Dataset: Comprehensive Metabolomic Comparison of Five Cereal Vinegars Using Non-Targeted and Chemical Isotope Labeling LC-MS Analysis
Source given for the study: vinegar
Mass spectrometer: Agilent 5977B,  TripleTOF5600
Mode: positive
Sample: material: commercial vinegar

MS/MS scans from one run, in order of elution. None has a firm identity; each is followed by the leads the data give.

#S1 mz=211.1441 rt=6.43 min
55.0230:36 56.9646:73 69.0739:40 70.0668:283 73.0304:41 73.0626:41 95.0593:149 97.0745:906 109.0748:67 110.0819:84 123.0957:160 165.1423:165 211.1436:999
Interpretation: Best ion formula, uncertain: C11H19N2O2+. This spectrum alone may not be enough to confirm it.

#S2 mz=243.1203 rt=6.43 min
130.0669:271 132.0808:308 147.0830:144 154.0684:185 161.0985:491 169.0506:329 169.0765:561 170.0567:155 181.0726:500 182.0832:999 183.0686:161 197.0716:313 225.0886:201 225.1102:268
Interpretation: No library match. Formula: undetermined. Mass differences fit H2O to 225.1102. Small ions: 132.0808 C9H10N+.

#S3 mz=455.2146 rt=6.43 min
70.0679:418 72.0835:291 84.0450:172[C4H6NO+] 116.0702:999[C5H10NO2+] 167.0811:162[C8H11N2O2+] 195.0772:159[C9H11N2O3+] 213.0875:172[C9H13N2O4+] 215.1374:328 241.0827:329[C10H13N2O5+] 312.1541:118 340.1439:72 340.1615:116 437.2351:66 455.2147:434[C20H31N4O8+ precursor]
Interpretation: C20H31N4O8+; most likely C20H30N4O8 as [M+H]+. No structure assigned. Confidence 0.74.
Chance of each structure for C20H32N4O9 [M+H-H2O]+: CC(C)C(NC(=O)C(CCC(=O)O)NC(=O)C(N)CCC(=O)O)C(=O)N1CCCC1C(=O)O (in silico) (0.18); not listed (0.82)

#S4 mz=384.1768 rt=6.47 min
70.0675:864 84.0455:519[C4H6NO+] 134.0973:95[C9H12N+] 152.0353:101[C7H6NO3+] 156.0744:103 158.0800:710 176.0913:408[C7H14NO4+] 181.0954:999 186.0874:112[C7H12N3O3+] 203.1196:156[C12H15N2O+] 209.0901:545 273.1447:91[C12H21N2O5+] 285.1813:93[C14H25N2O4+ (loss of C3HNO3)] 366.1620:262
Interpretation: Best ion formula, uncertain: C17H26N3O7+. Confidence 0.67.
Chance of each structure for C17H25N3O7 [M+H]+: CCOC(=O)C(CCC(=O)O)NC(=O)C1CCCN1C(=O)C1CCC(=O)N1 (in silico) (0.10); not listed (0.90)

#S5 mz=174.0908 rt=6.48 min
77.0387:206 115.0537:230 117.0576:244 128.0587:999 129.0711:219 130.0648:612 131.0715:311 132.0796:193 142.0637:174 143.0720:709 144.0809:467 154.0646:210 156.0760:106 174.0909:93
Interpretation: Best ion formula, uncertain: C11H12NO+. May be an in-source fragment.

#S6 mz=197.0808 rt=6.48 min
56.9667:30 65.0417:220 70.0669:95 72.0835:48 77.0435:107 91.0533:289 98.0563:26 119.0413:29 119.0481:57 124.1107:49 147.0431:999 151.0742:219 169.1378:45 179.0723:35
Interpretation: Best ion formula, uncertain: C10H13O4+. This spectrum alone may not be enough to confirm it.

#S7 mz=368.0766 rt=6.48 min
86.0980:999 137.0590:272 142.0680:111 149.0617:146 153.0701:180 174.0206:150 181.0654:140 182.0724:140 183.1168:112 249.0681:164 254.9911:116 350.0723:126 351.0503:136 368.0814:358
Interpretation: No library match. Formula: undetermined. Mass differences fit NH3 to 351.0503.

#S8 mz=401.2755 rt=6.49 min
72.0829:253 86.0988:239 171.1481:336 185.1636:95 199.1445:296[C10H19N2O2+] 203.1367:251 209.0919:107[C10H13N2O3+] 216.1025:106[C13H14NO2+] 217.1051:106 220.0947:87[C7H14N3O5+] 244.0973:538 245.1003:999[C9H15N3O5+•] 288.2066:160[C17H26N3O+] 383.1535:136
Interpretation: C19H37N4O5+; most likely C19H36N4O5 as [M+H]+. No structure assigned. A better scan would help confirm this. Confidence 0.90.
Chance of each structure for C19H36N4O5 [M+H]+: CCC(C)C(NC(=O)C(NC(=O)C(N)C(C)C)C(C)C)C(=O)NC(C)C(=O)O (0.11); CCC(C)C(NC(=O)C(C)NC(=O)C(NC(=O)C(N)C(C)C)C(C)C)C(=O)O (in silico) (0.05); CC(C)CC(NC(=O)C(C)NC(=O)C(NC(=O)C(N)C(C)C)C(C)C)C(=O)O (in silico) (0.04); not listed (0.80)

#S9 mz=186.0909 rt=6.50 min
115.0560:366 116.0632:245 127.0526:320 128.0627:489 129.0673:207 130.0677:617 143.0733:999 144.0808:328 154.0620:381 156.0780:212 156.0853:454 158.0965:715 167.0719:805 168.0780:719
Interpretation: Composition C12H12NO+; not identified further. May be an in-source fragment.

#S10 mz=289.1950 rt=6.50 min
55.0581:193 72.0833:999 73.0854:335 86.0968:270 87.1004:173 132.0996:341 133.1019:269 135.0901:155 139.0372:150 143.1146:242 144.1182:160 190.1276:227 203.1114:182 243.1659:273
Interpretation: Best ion formula, uncertain: C13H26N3O4+. What was isolated is the M+1 isotope of that ion.

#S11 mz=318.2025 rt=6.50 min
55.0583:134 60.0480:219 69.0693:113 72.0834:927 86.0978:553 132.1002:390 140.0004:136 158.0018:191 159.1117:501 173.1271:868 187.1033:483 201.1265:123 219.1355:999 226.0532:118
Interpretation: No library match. Formula: undetermined. Small ions: 86.0978 C5H12N+, 69.0693 C5H9+. Often a marker: 86.0978 (leucine or isoleucine immonium); isomers are possible.

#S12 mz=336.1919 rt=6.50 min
86.0968:217[C5H12N+] 103.0557:118 120.0811:999[C8H10N+] 144.0810:72[C10H10N+] 154.0643:178 156.0794:76 165.0750:79 171.0896:94 182.0590:93 189.1235:87[C8H17N2O3+] 193.0730:74 233.1655:350[C14H21N2O+] 291.1246:71 336.1914:85[C17H26N3O4+ precursor]
Interpretation: C17H26N3O4+; most likely C17H25N3O4 as [M+H]+. No structure assigned. Confidence 0.80.
Chance of each structure for C17H25N3O4 [M+H]+: Phe-Ile-Gly, CCC(C)C(NC(=O)C(N)Cc1ccccc1)C(=O)NCC(=O)O (0.20); Phe-Leu-Gly, CC(C)CC(NC(=O)C(N)Cc1ccccc1)C(=O)NCC(=O)O (0.10); Phe-Gly-Ile, CCC(C)C(NC(=O)CNC(=O)C(N)Cc1ccccc1)C(=O)O (0.09); Leu-Phe-Gly, CC(C)CC(N)C(=O)NC(Cc1ccccc1)C(=O)NCC(=O)O (0.05); Phe-Gly-Leu, CC(C)CC(NC(=O)CNC(=O)C(N)Cc1ccccc1)C(=O)O (0.05); not listed (0.51)

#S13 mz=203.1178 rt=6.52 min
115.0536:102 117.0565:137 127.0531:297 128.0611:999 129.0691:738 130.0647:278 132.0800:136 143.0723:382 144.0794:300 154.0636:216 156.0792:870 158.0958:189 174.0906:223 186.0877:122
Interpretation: Composition C12H15N2O+; not identified further. May be an in-source fragment.

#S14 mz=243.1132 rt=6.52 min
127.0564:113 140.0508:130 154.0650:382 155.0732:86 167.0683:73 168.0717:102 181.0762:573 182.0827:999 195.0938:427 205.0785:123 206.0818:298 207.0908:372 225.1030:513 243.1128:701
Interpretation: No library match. Formula: undetermined. Mass differences fit H2O to 225.1030.

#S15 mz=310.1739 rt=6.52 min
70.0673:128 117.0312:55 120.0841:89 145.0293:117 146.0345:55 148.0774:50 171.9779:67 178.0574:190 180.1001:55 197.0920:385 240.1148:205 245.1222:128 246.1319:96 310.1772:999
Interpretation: Best ion formula, uncertain: C13H25N3NaO4+. Another ion of the same compound would help confirm this.

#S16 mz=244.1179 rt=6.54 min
69.0371:111 70.0649:270[C4H8N+] 98.0596:554[C5H8NO+] 126.0552:999[C6H8NO2+] 141.0500:165 172.0616:552[C7H10NO4+ (loss of C4H8O)] 182.0824:374[C9H12NO3+ (loss of C2H6O2)] 183.0898:298[C9H13NO3+•] 185.0454:126[C8H9O5+ (loss of C3H9N)] 196.0987:146[C10H14NO3+ (loss of CH4O2)] 207.0887:100[C11H13NO3+•] 208.0936:142 226.0937:96 244.1174:281[C11H18NO5+ precursor]
Interpretation: C11H18NO5+; most likely C11H17NO5 as [M+H]+. No structure assigned. Confidence 0.83.

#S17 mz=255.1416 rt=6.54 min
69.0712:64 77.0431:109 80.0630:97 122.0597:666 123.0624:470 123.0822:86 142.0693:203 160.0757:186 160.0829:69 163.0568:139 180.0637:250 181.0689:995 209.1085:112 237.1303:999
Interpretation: Best ion formula, uncertain: C13H20NO4+. What was isolated is the M+1 isotope of that ion.

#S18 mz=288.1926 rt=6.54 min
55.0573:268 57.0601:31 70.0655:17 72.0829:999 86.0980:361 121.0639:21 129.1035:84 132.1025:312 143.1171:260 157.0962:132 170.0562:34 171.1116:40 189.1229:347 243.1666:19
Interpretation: Best ion formula, uncertain: C13H26N3O4+. A better scan would help confirm this. Some main peaks are unassigned, so the spectrum may be mixed.

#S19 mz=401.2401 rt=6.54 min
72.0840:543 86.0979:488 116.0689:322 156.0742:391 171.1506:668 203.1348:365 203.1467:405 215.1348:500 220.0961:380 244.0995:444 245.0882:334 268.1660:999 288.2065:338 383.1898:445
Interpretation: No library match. Formula: undetermined. Small ions: 171.1506 C9H19N2O+.

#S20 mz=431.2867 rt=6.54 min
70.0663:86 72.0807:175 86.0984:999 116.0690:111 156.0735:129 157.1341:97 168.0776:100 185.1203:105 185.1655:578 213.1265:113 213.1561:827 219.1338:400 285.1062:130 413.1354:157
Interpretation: C20H39N4O6+; most likely C20H38N4O6 as [M+H]+. No structure assigned.

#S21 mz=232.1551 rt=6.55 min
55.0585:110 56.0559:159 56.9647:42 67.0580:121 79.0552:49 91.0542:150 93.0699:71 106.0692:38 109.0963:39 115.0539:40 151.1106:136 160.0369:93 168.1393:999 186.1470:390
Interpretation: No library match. Formula: undetermined. Mass differences fit CH2O2 + H2O to 168.1393.

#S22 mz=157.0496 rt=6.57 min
55.0550:52[C4H7+] 57.0391:70 59.0164:41 67.0209:90 68.0260:124 71.0149:37 85.0322:41 114.0315:47 127.0577:40 128.0617:50 129.0672:105 139.0338:78 142.0261:367[C6H6O4+•] 157.0494:999[C7H9O4+ precursor]
Interpretation: Best ion formula, uncertain: C7H9O4+. This spectrum alone may not be enough to confirm it. Confidence 0.54.

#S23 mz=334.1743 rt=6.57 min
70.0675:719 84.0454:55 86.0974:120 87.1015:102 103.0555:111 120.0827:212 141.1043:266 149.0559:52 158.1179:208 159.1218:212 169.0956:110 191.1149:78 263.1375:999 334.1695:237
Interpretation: Best ion formula, uncertain: C17H24N3O4+. A better scan would help confirm this.

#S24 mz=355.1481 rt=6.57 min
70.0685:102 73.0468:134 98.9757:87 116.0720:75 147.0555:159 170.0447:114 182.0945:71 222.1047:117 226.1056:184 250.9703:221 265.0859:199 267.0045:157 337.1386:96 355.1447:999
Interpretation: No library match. Formula: undetermined. Mass differences fit H2O to 337.1386, C5H7NO3 to 226.1056. Small ions: 116.0720 C5H10NO2+.

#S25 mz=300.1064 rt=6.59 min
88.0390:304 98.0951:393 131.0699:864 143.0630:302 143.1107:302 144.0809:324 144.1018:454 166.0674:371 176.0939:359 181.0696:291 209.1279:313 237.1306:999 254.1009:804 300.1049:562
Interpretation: Best ion formula, uncertain: C16H15N2O4+. What was isolated is the M+1 isotope of that ion.

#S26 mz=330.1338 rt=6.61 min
55.0559:93 90.0451:115 121.0281:122[C7H5O2+] 136.0743:100 145.0281:134[C9H5O2+] 146.0307:140 164.0638:90 164.1080:129[C10H14NO+] 177.0529:201 178.0587:289 192.1020:999[C11H14NO2+] 238.0834:86 257.1037:97 330.1372:402[C18H20NO5+ precursor]
Interpretation: C18H20NO5+; most likely C18H19NO5 as [M+H]+. No structure assigned. Confidence 0.81.

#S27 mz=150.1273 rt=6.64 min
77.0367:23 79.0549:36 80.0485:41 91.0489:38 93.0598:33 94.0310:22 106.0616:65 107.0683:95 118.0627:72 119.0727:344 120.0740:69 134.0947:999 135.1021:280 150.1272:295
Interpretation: Composition C10H16N+; not identified further. Some main peaks are unassigned, so the spectrum may be mixed.

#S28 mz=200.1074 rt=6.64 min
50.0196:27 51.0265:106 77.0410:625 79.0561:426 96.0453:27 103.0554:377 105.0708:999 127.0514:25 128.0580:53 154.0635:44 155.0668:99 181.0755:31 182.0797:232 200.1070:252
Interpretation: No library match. Formula: undetermined. Small ions: 105.0708 C8H9+, 103.0554 C8H7+.

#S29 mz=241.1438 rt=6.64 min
67.0551:624[C5H7+] 81.0697:240[C6H9+] 87.0458:174 91.0530:191 95.0893:143 107.0835:193 109.0659:181[C7H9O+] 109.1013:999[C8H13+] 119.0848:145[C9H11+] 137.0969:381[C9H13O+] 155.1061:496[C9H15O2+ (loss of C4H6O2)] 168.0679:242 169.0748:637 195.0923:149
Interpretation: Best ion formula, uncertain: C13H21O4+. This spectrum alone may not be enough to confirm it. Confidence 0.73.
